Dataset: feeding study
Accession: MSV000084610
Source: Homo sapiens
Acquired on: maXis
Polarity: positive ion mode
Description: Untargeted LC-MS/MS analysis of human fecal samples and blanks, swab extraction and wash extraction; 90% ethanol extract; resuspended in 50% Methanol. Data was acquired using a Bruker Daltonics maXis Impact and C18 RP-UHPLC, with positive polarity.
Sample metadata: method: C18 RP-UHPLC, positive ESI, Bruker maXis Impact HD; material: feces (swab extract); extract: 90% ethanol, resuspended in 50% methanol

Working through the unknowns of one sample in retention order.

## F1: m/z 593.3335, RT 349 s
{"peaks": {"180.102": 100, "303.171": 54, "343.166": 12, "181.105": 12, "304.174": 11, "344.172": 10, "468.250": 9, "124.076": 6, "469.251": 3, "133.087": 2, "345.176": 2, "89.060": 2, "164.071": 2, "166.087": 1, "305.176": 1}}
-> [M+H]+ of C33H44N4O6; best candidate, uncertain: Urobilinogen, CCC1=C(C)C(Cc2[nH]c(Cc3[nH]c(CC4NC(=O)C(C)=C4CC)c(C)c3CCC(=O)O)c(CCC(=O)O)c2C)NC1=O. Class: Tetrapyrroles and derivatives. Confidence 0.65.
Possible structures for C33H44N4O6 [M+H]+ (probability): Urobilinogen, CCC1=C(C)C(Cc2[nH]c(Cc3[nH]c(CC4NC(=O)C(C)=C4CC)c(C)c3CCC(=O)O)c(CCC(=O)O)c2C)NC1=O 65% | CCC1=C(C)C(Cc2[nH]c(Cc3[nH]c(CC4NC(=O)C(CC)=C4C)c(C)c3CCC(=O)O)c(CCC(=O)O)c2C)NC1=O 6% | something else 29%
Assigned peaks: 468.250: C26H34N3O5+ | 343.166: C19H23N2O4+ | 303.171: C17H23N2O3+ | 180.102: C10H14NO2+ | 124.076: C7H10NO+

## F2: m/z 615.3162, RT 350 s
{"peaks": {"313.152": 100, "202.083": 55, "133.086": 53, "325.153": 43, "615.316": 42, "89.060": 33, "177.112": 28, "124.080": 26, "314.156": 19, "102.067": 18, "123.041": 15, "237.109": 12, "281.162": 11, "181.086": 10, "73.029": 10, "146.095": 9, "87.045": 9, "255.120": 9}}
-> [M+Na]+ of C33H44N4O6; best candidate, uncertain: Urobilinogen, CCC1=C(C)C(Cc2[nH]c(Cc3[nH]c(CC4NC(=O)C(C)=C4CC)c(C)c3CCC(=O)O)c(CCC(=O)O)c2C)NC1=O. Class: Tetrapyrroles and derivatives. Confidence 0.52.
Possible structures for C33H44N4O6 [M+Na]+ (probability): Urobilinogen, CCC1=C(C)C(Cc2[nH]c(Cc3[nH]c(CC4NC(=O)C(C)=C4CC)c(C)c3CCC(=O)O)c(CCC(=O)O)c2C)NC1=O 52% | CCC1=C(C)C(Cc2[nH]c(Cc3[nH]c(CC4NC(=O)C(CC)=C4C)c(C)c3CCC(=O)O)c(CCC(=O)O)c2C)NC1=O 10% | something else 38%
Assigned peaks: 615.316: C33H44N4NaO6+ (precursor) | 181.086: C10H13O3+ | 146.095: C8H13NNa+ | 87.045: C4H7O2+ | 73.029: C3H5O2+

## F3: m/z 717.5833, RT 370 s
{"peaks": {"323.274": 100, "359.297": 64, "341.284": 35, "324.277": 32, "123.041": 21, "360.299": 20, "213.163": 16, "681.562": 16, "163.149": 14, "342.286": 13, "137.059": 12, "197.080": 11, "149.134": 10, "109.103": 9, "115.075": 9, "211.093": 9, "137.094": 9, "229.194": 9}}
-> The ion at 359.297 would be the monomer if this is a proton-bound dimer. Precursor loses 2 H2O to 681.562. By mass alone: 163.149 C12H19+, 109.103 C8H13+.

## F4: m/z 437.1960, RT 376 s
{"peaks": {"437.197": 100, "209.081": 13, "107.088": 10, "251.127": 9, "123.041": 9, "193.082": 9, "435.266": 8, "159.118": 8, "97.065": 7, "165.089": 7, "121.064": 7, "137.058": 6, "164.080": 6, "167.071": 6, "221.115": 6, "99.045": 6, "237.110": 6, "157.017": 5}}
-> [M+Na]+ of C24H30O6; best candidate, uncertain: Eplerenone, COC(=O)C1CC2=CC(=O)CCC2(C)C23OC2CC2(C)C(CCC24CCC(=O)O4)C13. This scan alone may not settle the call. Confidence 0.54.
Possible structures for C24H30O6 [M+Na]+ (probability): Eplerenone, COC(=O)C1CC2=CC(=O)CCC2(C)C23OC2CC2(C)C(CCC24CCC(=O)O4)C13 54% | something else 46%
Assigned peaks: 437.197: C24H30NaO6+ (precursor) | 237.110: C11H18NaO4+ | 221.115: C11H18NaO3+ | 167.071: C9H11O3+ | 165.089: C8H14NaO2+ | 159.118: C12H15+ | 121.064: C8H9O+ | 99.045: C5H7O2+ | 97.065: C6H9O+

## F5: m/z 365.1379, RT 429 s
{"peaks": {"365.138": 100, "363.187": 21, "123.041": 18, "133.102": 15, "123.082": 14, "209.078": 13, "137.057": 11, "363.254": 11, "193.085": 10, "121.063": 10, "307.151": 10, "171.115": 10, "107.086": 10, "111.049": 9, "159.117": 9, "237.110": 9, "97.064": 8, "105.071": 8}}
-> Best ion formula, uncertain: C20H22NaO5+. This scan alone may not settle the call. Confidence 0.74.
Assigned peaks: 365.138: C20H22NaO5+ (precursor) | 159.117: C12H15+ | 133.102: C10H13+ | 121.063: C6H10NaO+ | 107.086: C8H11+ | 105.071: C8H9+ | 97.064: C6H9O+

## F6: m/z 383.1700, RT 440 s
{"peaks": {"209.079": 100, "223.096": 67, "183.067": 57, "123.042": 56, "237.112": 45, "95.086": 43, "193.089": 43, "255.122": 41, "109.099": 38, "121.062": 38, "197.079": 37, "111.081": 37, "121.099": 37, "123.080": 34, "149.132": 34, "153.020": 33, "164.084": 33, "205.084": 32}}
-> Best ion formula, uncertain: C19H27O8+. Confidence 0.55.
Assigned peaks: 255.122: C13H19O5+ | 237.112: C13H17O4+ | 223.096: C12H15O4+ | 183.067: C9H11O4+ | 153.020: C7H5O4+ | 149.132: C11H17+ | 111.081: C7H11O+ | 95.086: C7H11+

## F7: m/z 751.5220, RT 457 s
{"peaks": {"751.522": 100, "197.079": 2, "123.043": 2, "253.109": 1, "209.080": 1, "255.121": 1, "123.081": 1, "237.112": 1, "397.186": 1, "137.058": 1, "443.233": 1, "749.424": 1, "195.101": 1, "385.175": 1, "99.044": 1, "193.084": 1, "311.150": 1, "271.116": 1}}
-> Best ion formula, uncertain: C37H76NaO13+. This ion alone may not settle the call. Confidence 0.52.
Assigned peaks: 751.522: C37H76NaO13+ (precursor) | 311.150: C16H23O6+ | 253.109: C13H17O5+ | 99.044: C5H7O2+

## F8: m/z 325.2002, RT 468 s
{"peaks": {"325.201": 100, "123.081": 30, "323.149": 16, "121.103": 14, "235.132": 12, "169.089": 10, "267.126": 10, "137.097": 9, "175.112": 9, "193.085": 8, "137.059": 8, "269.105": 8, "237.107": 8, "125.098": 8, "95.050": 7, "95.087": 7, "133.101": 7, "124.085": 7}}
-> Best ion formula, uncertain: C18H29O5+. Confidence 0.55.
Assigned peaks: 325.201: C18H29O5+ (precursor) | 235.132: C14H19O3+ (loss of C4H10O2) | 193.085: C11H13O3+ | 175.112: C12H15O+ | 137.097: C9H13O+ | 133.101: C10H13+ | 125.098: C8H13O+ | 95.087: C7H11+ | 95.050: C6H7O+

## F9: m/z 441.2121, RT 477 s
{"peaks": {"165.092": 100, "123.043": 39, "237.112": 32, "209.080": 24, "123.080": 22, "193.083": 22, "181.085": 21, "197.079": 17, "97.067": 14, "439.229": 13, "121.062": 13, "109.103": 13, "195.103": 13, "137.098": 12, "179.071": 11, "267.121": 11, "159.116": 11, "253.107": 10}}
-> Ion C20H34NaO9+, likely [M+Na]+ of C20H34O9; structure open. This scan alone may not settle the call. Confidence 0.75.
Assigned peaks: 197.079: C8H14NaO4+ | 195.103: C11H15O3+ | 193.083: C9H14NaO3+ | 179.071: C10H11O3+ | 165.092: C10H13O2+ | 121.062: C6H10NaO+

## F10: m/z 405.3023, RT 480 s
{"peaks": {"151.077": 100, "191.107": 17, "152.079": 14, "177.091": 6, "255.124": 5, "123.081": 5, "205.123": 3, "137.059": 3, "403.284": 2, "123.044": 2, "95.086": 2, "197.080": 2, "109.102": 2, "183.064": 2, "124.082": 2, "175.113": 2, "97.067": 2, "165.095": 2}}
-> [M+H]+ of C25H40O4; a weak lead is 11'-Carboxy-gamma-chromanol, Cc1c(O)cc2c(c1C)OC(C)(CCCC(C)CCCC(C)CCC(=O)O)CC2 or something close to it. Class: Prenol lipids. Confidence 0.52.
Possible structures for C25H40O4 [M+H]+ (probability): 11'-Carboxy-gamma-chromanol, Cc1c(O)cc2c(c1C)OC(C)(CCCC(C)CCCC(C)CCC(=O)O)CC2 48% | something else 52%
Assigned peaks: 191.107: C12H15O2+ | 177.091: C11H13O2+ | 151.077: C9H11O2+

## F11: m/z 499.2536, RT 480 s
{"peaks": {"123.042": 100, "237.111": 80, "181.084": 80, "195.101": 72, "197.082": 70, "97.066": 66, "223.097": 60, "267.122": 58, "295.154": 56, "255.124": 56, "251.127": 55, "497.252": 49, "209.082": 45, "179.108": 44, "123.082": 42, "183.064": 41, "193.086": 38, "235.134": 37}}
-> By mass alone: 97.066 C6H9O+.

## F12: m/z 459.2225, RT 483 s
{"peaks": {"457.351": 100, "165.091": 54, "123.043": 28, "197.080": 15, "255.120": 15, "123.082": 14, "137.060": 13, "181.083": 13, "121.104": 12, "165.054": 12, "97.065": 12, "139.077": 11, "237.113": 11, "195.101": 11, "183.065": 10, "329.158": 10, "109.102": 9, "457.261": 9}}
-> Best ion formula, uncertain: C20H36NaO10+. This ion alone may not settle the call. Confidence 0.76.
Assigned peaks: 255.120: C11H20NaO5+ | 237.113: C13H17O4+ | 183.065: C9H11O4+ | 181.083: C8H14NaO3+ | 165.091: C10H13O2+ | 165.054: C9H9O3+ | 139.077: C8H11O2+ | 109.102: C8H13+ | 97.065: C6H9O+

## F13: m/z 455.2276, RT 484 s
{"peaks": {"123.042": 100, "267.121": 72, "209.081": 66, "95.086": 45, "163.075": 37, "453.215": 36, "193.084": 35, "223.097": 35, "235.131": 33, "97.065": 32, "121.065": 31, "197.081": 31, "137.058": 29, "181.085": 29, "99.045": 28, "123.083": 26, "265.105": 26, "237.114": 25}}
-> Ion C21H36NaO9+, likely [M+Na]+ of C21H36O9; structure open. This scan alone may not settle the call. Confidence 0.81.
Assigned peaks: 265.105: C12H18NaO5+ | 237.114: C13H17O4+ | 235.131: C12H20NaO3+ | 223.097: C12H15O4+ | 197.081: C10H13O4+ | 193.084: C9H14NaO3+ | 163.075: C10H11O2+ | 121.065: C8H9O+ | 99.045: C5H7O2+ | 97.065: C6H9O+ | 95.086: C7H11+

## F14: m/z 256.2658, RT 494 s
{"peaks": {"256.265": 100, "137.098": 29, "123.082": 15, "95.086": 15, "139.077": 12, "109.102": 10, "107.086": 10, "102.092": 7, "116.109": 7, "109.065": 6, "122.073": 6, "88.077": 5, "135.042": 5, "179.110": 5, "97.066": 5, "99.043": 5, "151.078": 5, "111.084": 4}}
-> Ion formula C16H34NO+; adduct and structure open.

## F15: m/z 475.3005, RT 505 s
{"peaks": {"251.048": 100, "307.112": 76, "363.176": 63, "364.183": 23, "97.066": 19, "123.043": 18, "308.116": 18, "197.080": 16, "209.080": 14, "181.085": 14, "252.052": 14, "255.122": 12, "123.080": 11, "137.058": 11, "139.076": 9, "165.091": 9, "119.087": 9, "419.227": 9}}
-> Best ion formula, uncertain: C28H44O4P+. This scan alone may not settle the call.

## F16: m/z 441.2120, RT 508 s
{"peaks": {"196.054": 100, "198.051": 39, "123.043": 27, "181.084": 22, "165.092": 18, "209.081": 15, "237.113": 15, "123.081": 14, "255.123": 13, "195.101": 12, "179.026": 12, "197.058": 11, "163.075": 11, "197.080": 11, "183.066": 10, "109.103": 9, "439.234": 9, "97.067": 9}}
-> By mass alone: 109.103 C8H13+.

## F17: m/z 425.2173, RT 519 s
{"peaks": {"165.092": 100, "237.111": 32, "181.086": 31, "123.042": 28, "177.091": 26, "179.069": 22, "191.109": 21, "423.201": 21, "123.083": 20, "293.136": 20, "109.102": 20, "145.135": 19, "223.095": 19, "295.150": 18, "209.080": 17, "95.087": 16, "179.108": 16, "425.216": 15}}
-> By mass alone: 145.135 C7H17N2O+, 109.102 C8H13+. Formula candidates: C23H29N4O4+ (score 0.10, explains 87%).

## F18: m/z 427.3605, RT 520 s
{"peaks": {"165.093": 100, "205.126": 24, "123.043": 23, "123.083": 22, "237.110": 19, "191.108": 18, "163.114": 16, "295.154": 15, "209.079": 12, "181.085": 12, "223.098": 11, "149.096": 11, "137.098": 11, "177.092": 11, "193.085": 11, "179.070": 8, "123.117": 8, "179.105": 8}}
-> Best ion formula, uncertain: C29H47O2+. This scan alone may not settle the call. Much of the strong signal is not assigned to this ion.

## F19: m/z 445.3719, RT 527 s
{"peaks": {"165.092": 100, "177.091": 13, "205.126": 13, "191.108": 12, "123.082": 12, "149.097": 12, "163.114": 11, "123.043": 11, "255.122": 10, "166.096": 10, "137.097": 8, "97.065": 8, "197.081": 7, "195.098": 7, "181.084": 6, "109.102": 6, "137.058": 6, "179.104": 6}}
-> Best ion formula, uncertain: C29H49O3+. This scan alone may not settle the call. Confidence 0.89.
Assigned peaks: 191.108: C12H15O2+ | 177.091: C11H13O2+ | 165.092: C10H13O2+ | 149.097: C10H13O+ | 137.097: C9H13O+ | 109.102: C8H13+ | 97.065: C6H9O+

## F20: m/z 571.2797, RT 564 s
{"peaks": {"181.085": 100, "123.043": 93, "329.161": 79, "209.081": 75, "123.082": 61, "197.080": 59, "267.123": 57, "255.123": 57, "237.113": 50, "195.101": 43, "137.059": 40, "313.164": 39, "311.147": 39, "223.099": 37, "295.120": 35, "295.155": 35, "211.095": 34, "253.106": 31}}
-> Unassigned.

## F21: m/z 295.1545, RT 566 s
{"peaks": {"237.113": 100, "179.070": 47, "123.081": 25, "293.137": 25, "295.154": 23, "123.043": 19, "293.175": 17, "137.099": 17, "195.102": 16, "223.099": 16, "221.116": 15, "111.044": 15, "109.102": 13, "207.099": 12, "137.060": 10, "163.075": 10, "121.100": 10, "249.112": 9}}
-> Best ion formula, uncertain: C16H23O5+. The call may need more than this one scan. Confidence 0.60.
Assigned peaks: 295.154: C16H23O5+ (precursor) | 249.112: C14H17O4+ (loss of C2H6O) | 237.113: C13H17O4+ (loss of C3H6O) | 221.116: C13H17O3+ (loss of C3H6O2) | 195.102: C11H15O3+ | 179.070: C10H11O3+ | 163.075: C10H11O2+ | 121.100: C9H13+ | 111.044: C6H7O2+ | 109.102: C8H13+

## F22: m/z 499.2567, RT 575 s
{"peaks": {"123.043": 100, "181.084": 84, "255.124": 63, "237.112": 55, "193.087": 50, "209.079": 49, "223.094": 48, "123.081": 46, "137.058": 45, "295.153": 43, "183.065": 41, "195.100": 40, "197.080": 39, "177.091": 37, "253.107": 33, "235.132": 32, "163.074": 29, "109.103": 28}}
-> By mass alone: 109.103 C8H13+.

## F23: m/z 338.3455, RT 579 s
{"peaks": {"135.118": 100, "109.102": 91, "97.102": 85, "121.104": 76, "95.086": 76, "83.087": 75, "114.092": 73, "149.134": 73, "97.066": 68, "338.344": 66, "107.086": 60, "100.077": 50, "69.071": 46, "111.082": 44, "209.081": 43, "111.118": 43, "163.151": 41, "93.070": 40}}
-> Ion C22H44NO+, likely [M+H]+ of C22H43NO; structure open. Class: Fatty Acyls. Confidence 0.96.
Assigned peaks: 338.344: C22H44NO+ (precursor) | 135.118: C10H15+ | 114.092: C6H12NO+ | 111.118: C8H15+ | 109.102: C8H13+ | 107.086: C8H11+ | 100.077: C5H10NO+ | 97.102: C7H13+ | 97.066: C6H9O+ | 95.086: C7H11+ | 93.070: C7H9+ | 69.071: C5H9+

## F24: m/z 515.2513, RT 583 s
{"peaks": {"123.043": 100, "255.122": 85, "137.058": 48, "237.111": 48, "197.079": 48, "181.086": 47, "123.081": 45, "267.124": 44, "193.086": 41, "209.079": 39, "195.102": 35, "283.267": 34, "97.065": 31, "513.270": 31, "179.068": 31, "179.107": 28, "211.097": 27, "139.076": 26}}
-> Not annotated.

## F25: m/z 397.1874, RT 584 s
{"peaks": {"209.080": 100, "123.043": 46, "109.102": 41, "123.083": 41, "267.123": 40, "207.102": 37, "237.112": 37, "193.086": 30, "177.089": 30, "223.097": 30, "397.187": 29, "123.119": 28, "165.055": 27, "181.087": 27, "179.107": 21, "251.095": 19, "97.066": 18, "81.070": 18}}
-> Ion C18H30NaO8+, likely [M+Na]+ of C18H30O8; structure open. Confidence 0.86.
Assigned peaks: 397.187: C18H30NaO8+ (precursor) | 267.123: C14H19O5+ | 223.097: C12H15O4+ | 207.102: C12H15O3+ | 193.086: C11H13O3+ | 181.087: C10H13O3+ | 179.107: C11H15O2+ | 177.089: C9H14NaO2+ | 165.055: C9H9O3+ | 109.102: C8H13+ | 97.066: C6H9O+ | 81.070: C6H9+
